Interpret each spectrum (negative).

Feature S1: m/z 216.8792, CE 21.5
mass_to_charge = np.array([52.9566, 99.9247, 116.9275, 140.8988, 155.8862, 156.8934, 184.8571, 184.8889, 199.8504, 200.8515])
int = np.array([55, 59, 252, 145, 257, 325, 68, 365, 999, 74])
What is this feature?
Likely inorganic or metal-containing ion. Estimated probability 0.80. The spectrum may be mixed. RT 481 s.

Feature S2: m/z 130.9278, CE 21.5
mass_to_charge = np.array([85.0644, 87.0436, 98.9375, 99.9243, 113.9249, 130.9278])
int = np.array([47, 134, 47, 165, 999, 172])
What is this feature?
Likely inorganic or metal-containing ion. Estimated probability 0.80. RT 481 s.

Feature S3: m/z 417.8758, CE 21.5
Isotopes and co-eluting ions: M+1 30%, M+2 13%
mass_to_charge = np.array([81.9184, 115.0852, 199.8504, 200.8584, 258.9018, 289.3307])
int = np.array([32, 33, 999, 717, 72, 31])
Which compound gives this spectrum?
Likely inorganic or metal-containing ion. Estimated probability 0.80. RT 481 s.

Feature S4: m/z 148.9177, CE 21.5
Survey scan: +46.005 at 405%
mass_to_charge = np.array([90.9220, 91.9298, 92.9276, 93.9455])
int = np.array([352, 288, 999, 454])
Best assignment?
Likely inorganic or metal-containing ion. Estimated probability 0.80. RT 482 s.

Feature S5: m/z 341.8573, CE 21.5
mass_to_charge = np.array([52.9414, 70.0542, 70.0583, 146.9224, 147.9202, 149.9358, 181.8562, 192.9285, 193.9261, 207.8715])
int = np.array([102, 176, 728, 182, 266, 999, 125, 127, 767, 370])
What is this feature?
Likely inorganic or metal-containing ion. Estimated probability 0.80. RT 482 s.

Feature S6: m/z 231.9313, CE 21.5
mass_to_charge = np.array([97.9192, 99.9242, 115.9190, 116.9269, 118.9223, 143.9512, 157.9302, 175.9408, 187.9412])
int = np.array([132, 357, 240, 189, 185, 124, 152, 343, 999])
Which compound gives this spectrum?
Likely inorganic or metal-containing ion. Estimated probability 0.80. The spectrum may be mixed. RT 482 s.

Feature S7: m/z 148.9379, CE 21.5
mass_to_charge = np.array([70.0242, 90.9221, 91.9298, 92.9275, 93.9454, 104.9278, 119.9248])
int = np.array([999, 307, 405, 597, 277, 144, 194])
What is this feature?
Likely inorganic or metal-containing ion. Estimated probability 0.80. The spectrum may be mixed. RT 482 s.

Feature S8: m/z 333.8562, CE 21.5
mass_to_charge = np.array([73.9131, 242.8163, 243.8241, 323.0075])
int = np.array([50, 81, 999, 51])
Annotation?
Likely inorganic or metal-containing ion. Estimated probability 0.65. RT 482 s.

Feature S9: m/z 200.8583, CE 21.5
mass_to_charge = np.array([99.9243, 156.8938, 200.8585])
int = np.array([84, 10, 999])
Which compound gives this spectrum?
Likely inorganic or metal-containing ion. A better scan would help confirm this. Estimated probability 0.78. RT 483 s.

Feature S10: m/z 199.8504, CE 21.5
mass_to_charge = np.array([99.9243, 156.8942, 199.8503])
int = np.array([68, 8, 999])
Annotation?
Likely inorganic or metal-containing ion. A better scan would help confirm this. Estimated probability 0.78. RT 483 s.

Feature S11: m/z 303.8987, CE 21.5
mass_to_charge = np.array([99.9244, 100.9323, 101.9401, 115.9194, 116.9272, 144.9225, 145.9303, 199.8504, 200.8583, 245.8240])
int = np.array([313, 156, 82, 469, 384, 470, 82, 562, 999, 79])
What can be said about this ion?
Likely inorganic or metal-containing ion. Estimated probability 0.80. RT 483 s.

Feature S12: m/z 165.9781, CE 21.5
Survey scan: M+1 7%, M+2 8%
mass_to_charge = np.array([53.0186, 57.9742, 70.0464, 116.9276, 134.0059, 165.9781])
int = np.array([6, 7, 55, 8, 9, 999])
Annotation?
Likely inorganic or metal-containing ion. A better scan would help confirm this. Estimated probability 0.78. RT 483 s.

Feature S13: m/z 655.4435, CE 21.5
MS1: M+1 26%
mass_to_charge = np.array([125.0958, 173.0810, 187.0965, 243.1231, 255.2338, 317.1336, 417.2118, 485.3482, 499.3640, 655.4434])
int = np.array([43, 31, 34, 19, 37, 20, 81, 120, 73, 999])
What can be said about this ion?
Tentative composition C36H63O10-. RT 483 s.
Annotated peaks: 173.0810 C8H13O4-; 243.1231 C12H19O5-; 255.2338 C16H31O2-; 485.3482 C27H49O7-; 499.3640 C28H51O7-; 655.4434 C36H63O10- (precursor)

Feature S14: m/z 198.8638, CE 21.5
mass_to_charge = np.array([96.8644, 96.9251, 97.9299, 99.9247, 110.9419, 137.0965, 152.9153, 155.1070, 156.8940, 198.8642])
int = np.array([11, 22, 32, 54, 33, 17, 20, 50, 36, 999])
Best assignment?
Likely inorganic or metal-containing ion. Estimated probability 0.80. RT 483 s.

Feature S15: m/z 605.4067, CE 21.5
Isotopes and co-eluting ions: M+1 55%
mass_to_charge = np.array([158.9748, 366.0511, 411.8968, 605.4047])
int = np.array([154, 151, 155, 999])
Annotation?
Tentative composition C35H57O8-. A better scan would help confirm this. RT 484 s.

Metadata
Organism or sample type: Solanum lycopersicum
MS platform: Thermo Q Exactive Plus Orbitrap
Extract: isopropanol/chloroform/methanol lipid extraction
Strain: Moneymaker
Method: C30 reversed phase, negative mode
Treatment: control (no waterlogging)
Material: roots
Sample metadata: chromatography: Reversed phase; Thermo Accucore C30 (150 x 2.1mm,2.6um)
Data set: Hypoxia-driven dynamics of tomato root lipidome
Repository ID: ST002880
